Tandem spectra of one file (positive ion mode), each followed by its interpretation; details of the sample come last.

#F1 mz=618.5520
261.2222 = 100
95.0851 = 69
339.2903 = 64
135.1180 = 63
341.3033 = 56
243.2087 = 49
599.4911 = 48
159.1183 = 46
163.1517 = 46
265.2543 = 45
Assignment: Unknown. Eluted at 6.3 min.

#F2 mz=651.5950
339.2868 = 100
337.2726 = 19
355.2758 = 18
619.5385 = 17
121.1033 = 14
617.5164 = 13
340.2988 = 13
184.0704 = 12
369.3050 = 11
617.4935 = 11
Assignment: Ion formula probably C41H79O5+. Eluted at 6.3 min.

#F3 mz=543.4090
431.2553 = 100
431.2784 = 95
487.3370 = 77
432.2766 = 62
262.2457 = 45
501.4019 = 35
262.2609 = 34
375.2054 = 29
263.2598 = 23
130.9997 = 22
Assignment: Unassigned. Eluted at 6.3 min.

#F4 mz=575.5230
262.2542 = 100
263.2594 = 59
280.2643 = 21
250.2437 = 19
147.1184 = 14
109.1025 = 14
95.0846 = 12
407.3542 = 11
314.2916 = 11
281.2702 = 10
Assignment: No annotation. Eluted at 6.3 min.

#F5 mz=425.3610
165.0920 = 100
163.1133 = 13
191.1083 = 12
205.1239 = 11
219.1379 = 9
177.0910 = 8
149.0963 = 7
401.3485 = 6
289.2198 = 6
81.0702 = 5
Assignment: No confident match or formula. Eluted at 6.3 min.

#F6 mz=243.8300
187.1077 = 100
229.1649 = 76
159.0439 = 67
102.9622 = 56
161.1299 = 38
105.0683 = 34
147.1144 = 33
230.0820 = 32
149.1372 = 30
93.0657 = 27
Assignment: Unknown. Eluted at 6.3 min.

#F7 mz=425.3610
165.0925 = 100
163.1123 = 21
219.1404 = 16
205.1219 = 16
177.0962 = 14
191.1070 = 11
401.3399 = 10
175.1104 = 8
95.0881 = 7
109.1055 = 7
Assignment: Unassigned. Eluted at 6.3 min.

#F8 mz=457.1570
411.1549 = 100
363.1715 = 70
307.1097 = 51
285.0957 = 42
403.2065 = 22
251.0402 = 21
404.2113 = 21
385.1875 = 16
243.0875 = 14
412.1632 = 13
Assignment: Tentative formulas, best first: C27H25N2O3S+ (56% of fragment height). Eluted at 6.3 min.

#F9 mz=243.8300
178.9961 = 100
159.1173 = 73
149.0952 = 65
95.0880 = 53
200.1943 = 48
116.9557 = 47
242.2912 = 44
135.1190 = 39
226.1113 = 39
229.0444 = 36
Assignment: Unassigned. Eluted at 6.3 min.

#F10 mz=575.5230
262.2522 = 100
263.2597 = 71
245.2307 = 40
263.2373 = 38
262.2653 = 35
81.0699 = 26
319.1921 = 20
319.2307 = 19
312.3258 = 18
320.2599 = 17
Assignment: No annotation. Eluted at 6.4 min.

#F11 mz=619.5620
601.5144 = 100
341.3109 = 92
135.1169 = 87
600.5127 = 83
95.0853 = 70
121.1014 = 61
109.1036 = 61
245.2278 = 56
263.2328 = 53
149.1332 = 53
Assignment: Unassigned. Eluted at 6.4 min.

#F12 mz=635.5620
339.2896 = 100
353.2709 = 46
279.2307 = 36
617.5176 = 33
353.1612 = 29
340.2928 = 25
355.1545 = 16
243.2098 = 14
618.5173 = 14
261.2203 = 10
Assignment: Ion formula probably C40H75O5+. Eluted at 6.4 min.

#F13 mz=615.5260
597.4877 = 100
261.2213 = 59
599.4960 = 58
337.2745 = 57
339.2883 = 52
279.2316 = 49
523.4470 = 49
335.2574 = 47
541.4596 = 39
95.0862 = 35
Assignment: Not annotated. Eluted at 6.4 min.

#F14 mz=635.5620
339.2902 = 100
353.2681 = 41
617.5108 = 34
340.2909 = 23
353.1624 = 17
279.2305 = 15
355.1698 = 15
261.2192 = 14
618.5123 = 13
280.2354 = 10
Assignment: Ion formula probably C40H75O5+. Eluted at 6.4 min.

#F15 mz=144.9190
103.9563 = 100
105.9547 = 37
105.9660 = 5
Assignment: Reads as inorganic or metal-containing ion. Estimated probability 0.80. Eluted at 6.4 min.

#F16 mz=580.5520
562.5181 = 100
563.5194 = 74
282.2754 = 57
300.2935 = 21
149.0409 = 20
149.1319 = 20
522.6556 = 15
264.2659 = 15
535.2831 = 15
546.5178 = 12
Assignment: No annotation. Eluted at 6.4 min.

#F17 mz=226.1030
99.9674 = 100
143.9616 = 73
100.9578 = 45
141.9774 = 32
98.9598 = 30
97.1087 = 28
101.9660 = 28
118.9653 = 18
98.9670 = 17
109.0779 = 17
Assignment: Unknown. Eluted at 6.4 min.

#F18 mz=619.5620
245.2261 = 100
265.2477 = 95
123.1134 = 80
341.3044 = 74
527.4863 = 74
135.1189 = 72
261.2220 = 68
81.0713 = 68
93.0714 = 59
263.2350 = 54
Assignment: No annotation. Eluted at 6.4 min.

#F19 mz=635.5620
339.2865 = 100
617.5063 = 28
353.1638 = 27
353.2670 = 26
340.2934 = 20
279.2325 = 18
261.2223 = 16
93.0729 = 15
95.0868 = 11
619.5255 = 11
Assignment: Ion formula probably C40H75O5+. Eluted at 6.4 min.

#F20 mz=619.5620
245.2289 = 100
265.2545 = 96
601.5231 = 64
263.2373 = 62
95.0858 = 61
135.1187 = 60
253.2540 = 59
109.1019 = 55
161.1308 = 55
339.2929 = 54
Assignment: No confident match or formula. Eluted at 6.4 min.

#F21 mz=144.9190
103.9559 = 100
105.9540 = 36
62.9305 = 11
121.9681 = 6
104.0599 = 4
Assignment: Reads as inorganic or metal-containing ion. Estimated probability 0.80. Eluted at 6.4 min.

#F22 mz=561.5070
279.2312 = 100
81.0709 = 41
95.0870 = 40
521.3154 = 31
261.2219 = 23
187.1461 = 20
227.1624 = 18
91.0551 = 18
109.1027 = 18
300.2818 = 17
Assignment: No annotation. Eluted at 6.4 min.

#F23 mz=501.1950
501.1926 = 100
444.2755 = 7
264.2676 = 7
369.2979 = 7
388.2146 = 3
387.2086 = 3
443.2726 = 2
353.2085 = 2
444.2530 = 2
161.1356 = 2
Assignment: No confident match or formula. Eluted at 6.4 min.

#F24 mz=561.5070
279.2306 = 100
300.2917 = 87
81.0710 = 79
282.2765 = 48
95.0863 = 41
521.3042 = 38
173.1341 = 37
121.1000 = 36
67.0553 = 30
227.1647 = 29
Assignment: No annotation. Eluted at 6.4 min.

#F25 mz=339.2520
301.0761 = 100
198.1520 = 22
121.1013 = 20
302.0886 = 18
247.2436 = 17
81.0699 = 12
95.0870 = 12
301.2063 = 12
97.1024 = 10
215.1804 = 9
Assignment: Unknown. Eluted at 6.5 min.

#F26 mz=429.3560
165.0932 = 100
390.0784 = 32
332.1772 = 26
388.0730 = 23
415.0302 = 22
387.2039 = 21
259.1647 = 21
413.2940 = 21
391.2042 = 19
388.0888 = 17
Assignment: No confident match or formula. Eluted at 6.5 min.

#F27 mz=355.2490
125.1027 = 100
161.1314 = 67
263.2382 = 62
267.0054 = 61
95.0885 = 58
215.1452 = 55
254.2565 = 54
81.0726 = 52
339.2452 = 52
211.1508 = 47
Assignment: Ion formula probably C20H35O5+. Eluted at 6.5 min.

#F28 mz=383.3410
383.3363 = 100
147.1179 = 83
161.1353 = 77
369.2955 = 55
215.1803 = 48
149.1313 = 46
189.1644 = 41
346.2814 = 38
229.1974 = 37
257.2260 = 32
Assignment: Unknown. Eluted at 6.5 min.

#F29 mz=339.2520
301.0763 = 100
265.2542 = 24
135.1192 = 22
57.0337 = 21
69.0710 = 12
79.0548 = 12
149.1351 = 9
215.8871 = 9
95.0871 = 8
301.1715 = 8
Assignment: Unknown. Eluted at 6.5 min.

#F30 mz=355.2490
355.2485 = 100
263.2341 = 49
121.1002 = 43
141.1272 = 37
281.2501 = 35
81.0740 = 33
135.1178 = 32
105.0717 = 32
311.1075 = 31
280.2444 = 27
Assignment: Ion formula probably C20H35O5+. Eluted at 6.5 min.

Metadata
Instrument: Xevo TQ MS
Sample: run type: blank
Data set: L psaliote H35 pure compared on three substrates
Tags: Hyperparasite fungi
